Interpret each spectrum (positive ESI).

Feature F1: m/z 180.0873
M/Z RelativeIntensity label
180.088 999 C7H10N5O+ precursor
163.061 7
162.091 13
162.076 25 C7H8N5+ loss of H2O
157.034 8
144.065 6
136.062 416 C5H6N5+ loss of C2H4O
85.028 5
84.044 19 C4H6NO+ loss of C3H4N4
Annotation: Best ion formula, uncertain: C7H10N5O+. Retention 19 s.
Chance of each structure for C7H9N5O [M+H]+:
2-(6-aminopurin-9-yl)ethanol, Nc1ncnc2c1ncn2CCO: 0.29
2-(6-imino-7H-purin-1-yl)ethanol, N=c1c2[nH]cnc2ncn1CCO: 0.11
none of these: 0.60

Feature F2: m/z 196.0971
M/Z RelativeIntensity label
196.097 717 C10H14NO3+ precursor
173.030 31
168.065 999 C8H10NO3+ loss of C2H4
155.019 23
153.041 21
152.057 380
131.019 11
124.039 271 C6H6NO2+ loss of C4H8O
Annotation: Likely formula C10H14NO3 ([M]+, ion C10H14NO3+). Retention 19 s.
Chance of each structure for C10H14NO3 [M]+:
CCOC(=O)c1ccc[n+](CCO)c1 (in silico): 0.17
CCOC(=O)c1cc[n+](CCO)cc1 (in silico): 0.04
none of these: 0.79

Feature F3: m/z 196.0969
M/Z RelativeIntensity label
196.097 773 C10H14NO3+ precursor
168.065 999 C8H10NO3+ loss of C2H4
152.070 29
152.057 34
124.039 264 C6H6NO2+ loss of C4H8O
Annotation: Likely formula C10H14NO3 ([M]+, ion C10H14NO3+). Retention 24 s.
Chance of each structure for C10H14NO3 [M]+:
CCOC(=O)c1ccc[n+](CCO)c1 (in silico): 0.17
CCOC(=O)c1cc[n+](CCO)cc1 (in silico): 0.04
none of these: 0.79

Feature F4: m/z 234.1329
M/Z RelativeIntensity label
220.081 173
216.139 999
216.103 264
188.128 316 C9H18NO3+ loss of CH2O2
162.130 124
144.102 751 C7H14NO2+ loss of C3H6O3
124.075 141 C7H10NO+
115.075 137 C6H11O2+
109.092 135
107.072 136 C7H9N+•
102.056 155 C4H8NO2+
87.044 242 C4H7O2+
Annotation: Likely formula C10H19NO5 ([M+H]+, ion C10H20NO5+). This scan alone may not settle the call. Retention 34 s.
Chance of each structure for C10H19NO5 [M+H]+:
Hopantenic acid, CC(C)(CO)C(O)C(=O)NCCCC(=O)O: 0.08
CC(O)C(NC(=O)CCCCCO)C(=O)O (in silico): 0.04
none of these: 0.88

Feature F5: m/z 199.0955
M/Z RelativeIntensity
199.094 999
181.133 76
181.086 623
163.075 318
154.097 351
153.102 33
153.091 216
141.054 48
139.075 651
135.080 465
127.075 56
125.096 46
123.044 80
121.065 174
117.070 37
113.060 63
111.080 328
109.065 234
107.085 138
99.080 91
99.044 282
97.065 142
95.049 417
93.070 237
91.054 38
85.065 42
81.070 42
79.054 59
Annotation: Ranked ion formulas (unconfirmed): C10H15O4+, score 0.90. Top candidate: [M+H]+ of C10H14O4. If C10H15O4+: main product ions: 181.086 C10H13O3+, 163.075 C10H11O2+, 153.091 C9H13O2+, 141.054 C7H9O3+, 139.075 C8H11O2+, 127.075 C7H11O2+, 123.044 C7H7O2+, 121.065 C8H9O+, 117.070 C9H9+, 113.060 C6H9O2+, 111.080 C7H11O+, 109.065 C7H9O+, 107.085 C8H11+, 99.080 C6H11O+, 99.044 C5H7O2+, 97.065 C6H9O+, 95.049 C6H7O+, 93.070 C7H9+, 91.054 C7H7+, 85.065 C5H9O+, 81.070 C6H9+, 79.054 C6H7+. Losses from the precursor: H2O to 181.086, 2 H2O to 163.075, CH2O2 to 153.091, C2H4O2 to 139.075. Retention 39 s.

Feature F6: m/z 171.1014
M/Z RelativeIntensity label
171.101 74 C9H15O3+ precursor
153.091 134 C9H13O2+ loss of H2O
153.066 54
153.054 189
143.034 53
139.039 523
135.044 57
127.039 43 C6H7O3+ loss of C3H8
125.096 114
125.079 29
125.060 143 C7H9O2+ loss of C2H6O
111.080 272 C7H11O+ loss of C2H4O2
111.044 999 C6H7O2+ loss of C3H8O
109.065 48 C7H9O+ loss of C2H6O2
107.085 69 C8H11+ loss of CH2O2 + H2O
107.049 35
99.044 70 C5H7O2+ loss of C4H8O
97.101 53 C7H13+ loss of C2H2O3
97.065 109 C6H9O+ loss of C3H6O2
95.049 81 C6H7O+ loss of C3H8O2
93.070 57 C7H9+ loss of C2H6O3
93.033 41 C6H5O+ loss of C3H10O2
89.071 59
87.044 35
85.065 33
83.049 118 C5H7O+ loss of C4H8O2
81.070 65 C6H9+ loss of C3H6O3
79.054 71 C6H7+ loss of C3H8O3
Annotation: Likely formula C9H14O3 ([M+H]+, ion C9H15O3+). Retention 42 s.

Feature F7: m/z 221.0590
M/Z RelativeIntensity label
221.059 999 C10H10ClN4+ precursor
204.032 23 C10H7ClN3+ loss of NH3
203.122 7
203.106 16
203.068 7
203.021 7
193.122 10
186.090 527 C10H10N4+•
185.082 191 C10H9N4+ loss of HCl
179.106 24
175.111 11
175.075 7
170.071 14
169.063 13
163.087 10
163.075 10
161.135 7
161.096 13
161.060 11
159.080 9
149.012 11
135.080 9
133.101 14
133.064 6
121.065 8
108.068 53 C6H8N2+•
107.060 31 C6H7N2+
105.070 9
Annotation: The ion is C10H10ClN4+. This scan alone may not settle the call. Retention 43 s.

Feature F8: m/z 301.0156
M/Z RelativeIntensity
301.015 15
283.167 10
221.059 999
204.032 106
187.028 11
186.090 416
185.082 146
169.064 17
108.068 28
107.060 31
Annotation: Ranked ion formulas (unconfirmed): C10H10ClN4O3S+, score 0.39. Losses from the precursor: SO3 to 221.059. Retention 43 s.

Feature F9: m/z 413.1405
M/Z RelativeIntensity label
413.142 999 C17H26NaO10+ precursor
315.175 33
251.090 173 C11H16NaO5+
250.081 129 C11H15NaO5+•
221.079 31 C10H14NaO4+
189.052 79 C9H10NaO3+
185.042 49 C6H10NaO5+
Annotation: [M+Na]+ of C17H26O10; a weak lead is COc1cc(CC(O)CO)cc(OC)c1OC1OC(CO)C(O)C(O)C1O or something close to it. Retention 46 s.
Chance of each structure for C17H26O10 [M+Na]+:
COc1cc(CC(O)CO)cc(OC)c1OC1OC(CO)C(O)C(O)C1O: 0.62
none of these: 0.38

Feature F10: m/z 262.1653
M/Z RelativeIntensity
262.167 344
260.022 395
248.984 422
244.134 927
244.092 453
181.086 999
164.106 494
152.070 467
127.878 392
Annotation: Best ion formula, uncertain: C12H24NO5+. This scan alone may not settle the call. Retention 47 s.

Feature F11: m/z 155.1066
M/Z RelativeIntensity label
155.107 999 C9H15O2+ precursor
140.047 506
137.096 195 C9H13O+ loss of H2O
137.060 58
137.023 93
131.974 232
127.075 75 C7H11O2+ loss of C2H4
127.039 32
125.023 41
123.044 171
119.085 32
113.964 555
113.096 108 C7H13O+ loss of C2H2O
113.059 27
111.080 98 C7H11O+ loss of C2H4O
111.044 107 C6H7O2+ loss of C3H8
109.101 150 C8H13+ loss of CH2O2
109.065 228 C7H9O+ loss of C2H6O
107.085 65 C8H11+ loss of CH4O2
99.044 505 C5H7O2+ loss of C4H8
97.065 914 C6H9O+ loss of C3H6O
95.085 390 C7H11+ loss of C2H4O2
95.049 474 C6H7O+ loss of C3H8O
93.070 115 C7H9+ loss of C2H6O2
90.948 108
85.065 127 C5H9O+ loss of C4H6O
81.070 91 C6H9+ loss of C3H6O2
79.054 53 C6H7+ loss of C3H8O2
Annotation: Likely formula C9H14O2 ([M+H]+, ion C9H15O2+). Retention 49 s.

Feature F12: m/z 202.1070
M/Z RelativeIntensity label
202.106 158 C9H16NO4+ precursor
185.081 232 C9H13O4+ loss of NH3
184.133 479
184.097 111 C9H14NO3+ loss of H2O
170.117 58
167.070 141 C9H11O3+ loss of H2O + NH3
156.138 65
149.059 120 C9H9O2+ loss of 2 H2O + NH3
143.007 999
142.086 67 C7H12NO2+ loss of C2H4O2
139.076 45 C8H11O2+ loss of CH5NO2
130.086 58 C6H12NO2+ loss of C3H4O2
125.060 251 C7H9O2+ loss of C2H7NO2
121.064 91 C8H9O+ loss of CH7NO3
116.107 64 C6H14NO+ loss of C3H2O3
112.076 113 C6H10NO+ loss of C3H6O3
102.055 162 C4H8NO2+
99.044 112 C5H7O2+
98.060 83 C5H8NO+
87.044 93 C4H7O2+
86.060 255 C4H8NO+
81.070 86 C6H9+
Annotation: The ion is C9H16NO4+. Retention 52 s.

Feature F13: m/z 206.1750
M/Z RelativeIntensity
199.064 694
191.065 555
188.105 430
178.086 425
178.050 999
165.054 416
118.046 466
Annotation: Best ion formula, uncertain: C10H24NO3+. This scan alone may not settle the call. Retention 52 s.

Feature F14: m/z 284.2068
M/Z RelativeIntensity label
272.965 24
266.138 30
243.032 83
239.149 939 C10H23O6+ loss of C2H7N
238.107 44
217.052 40
199.042 29
195.123 50 C8H19O5+ loss of C4H11NO
194.081 27
177.112 136
151.113 21
151.097 64 C6H15O4+
133.086 665
125.096 56
121.940 26
118.927 21
89.060 999 C4H9O2+
77.890 21
Annotation: Tentatively 3,6,9,12,15-Pentaoxaheptadecan-1-ol, CCOCCOCCOCCOCCOCCO (C12H26O6, [M+NH4]+). Likely class: Organooxygen compounds. Retention 55 s.
Chance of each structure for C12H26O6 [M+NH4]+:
3,6,9,12,15-Pentaoxaheptadecan-1-ol, CCOCCOCCOCCOCCOCCO: 0.54
none of these: 0.46

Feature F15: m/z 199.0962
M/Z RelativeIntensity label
199.095 224 C10H15O4+ precursor
181.086 76 C10H13O3+ loss of H2O
181.050 70
173.048 66
163.075 47 C10H11O2+ loss of 2 H2O
159.032 39
155.070 189 C8H11O3+ loss of C2H4O
153.091 165 C9H13O2+ loss of CH2O2
147.032 21
145.017 28
140.047 999 C7H8O3+•
139.075 90 C8H11O2+ loss of C2H4O2
135.081 81
125.024 39
123.044 150 C7H7O2+ loss of C3H8O2
121.065 21
114.066 280
111.080 55 C7H11O+ loss of C3H4O3
109.065 134 C7H9O+ loss of C3H6O3
107.085 37
99.080 41 C6H11O+
99.044 51 C5H7O2+
97.065 26
95.049 597 C6H7O+
93.070 49 C7H9+
87.044 26
86.097 26
81.070 26
Annotation: Likely formula C10H14O4 ([M+H]+, ion C10H15O4+). This scan alone may not settle the call. Retention 56 s.

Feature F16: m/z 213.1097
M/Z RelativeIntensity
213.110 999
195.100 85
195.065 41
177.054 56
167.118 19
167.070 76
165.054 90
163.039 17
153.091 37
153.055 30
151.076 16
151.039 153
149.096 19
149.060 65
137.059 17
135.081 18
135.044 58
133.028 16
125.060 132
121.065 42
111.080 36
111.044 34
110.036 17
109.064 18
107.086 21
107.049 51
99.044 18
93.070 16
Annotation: Best ion formula, uncertain: C9H18NaO4+. This scan alone may not settle the call. Retention 57 s.

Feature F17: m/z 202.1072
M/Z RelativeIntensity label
202.107 212 C9H16NO4+ precursor
185.081 291 C9H13O4+ loss of NH3
184.133 94
184.097 61 C9H14NO3+ loss of H2O
167.070 62 C9H11O3+ loss of H2O + NH3
158.053 62
149.060 186 C9H9O2+ loss of 2 H2O + NH3
148.066 55
143.007 999
139.075 72 C8H11O2+ loss of CH5NO2
125.060 297 C7H9O2+ loss of C2H7NO2
121.065 159 C8H9O+ loss of CH7NO3
102.055 98 C4H8NO2+
99.044 128 C5H7O2+
98.060 58 C5H8NO+
87.044 88 C4H7O2+
86.060 93 C4H8NO+
Annotation: The ion is C9H16NO4+. Retention 57 s.

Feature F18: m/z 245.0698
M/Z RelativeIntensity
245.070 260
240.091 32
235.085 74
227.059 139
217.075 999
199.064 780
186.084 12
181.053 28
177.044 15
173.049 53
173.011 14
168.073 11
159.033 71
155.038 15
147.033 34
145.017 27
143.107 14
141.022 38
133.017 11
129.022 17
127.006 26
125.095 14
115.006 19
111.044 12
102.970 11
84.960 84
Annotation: Likely metal adduct ion. Retention 57 s.

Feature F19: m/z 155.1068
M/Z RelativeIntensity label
155.107 999 C9H15O2+ precursor
140.047 86
137.096 185 C9H13O+ loss of H2O
137.060 46
131.974 242
127.075 37 C7H11O2+ loss of C2H4
125.096 23
123.044 47
119.085 38 C9H11+ loss of 2 H2O
113.964 565
113.079 70
113.060 23
111.080 200 C7H11O+ loss of C2H4O
111.044 75 C6H7O2+ loss of C3H8
109.101 188 C8H13+ loss of CH2O2
109.065 208 C7H9O+ loss of C2H6O
107.085 50 C8H11+ loss of CH4O2
99.044 475 C5H7O2+ loss of C4H8
97.065 731 C6H9O+ loss of C3H6O
95.085 392 C7H11+ loss of C2H4O2
95.049 280 C6H7O+ loss of C3H8O
93.070 124 C7H9+ loss of C2H6O2
91.054 30 C7H7+ loss of C2H8O2
90.948 115
85.065 133 C5H9O+ loss of C4H6O
83.086 21
81.070 99 C6H9+ loss of C3H6O2
79.054 62 C6H7+ loss of C3H8O2
Annotation: Likely formula C9H14O2 ([M+H]+, ion C9H15O2+). Retention 57 s.

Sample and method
Organism listed for the study: Homo sapiens
Instrument: Q Exactive
Preparation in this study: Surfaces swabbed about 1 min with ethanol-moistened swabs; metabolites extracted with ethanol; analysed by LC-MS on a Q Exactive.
Extract: ethanol
Setting: house
Material: surface swab
Data set: Homechem LCMS data
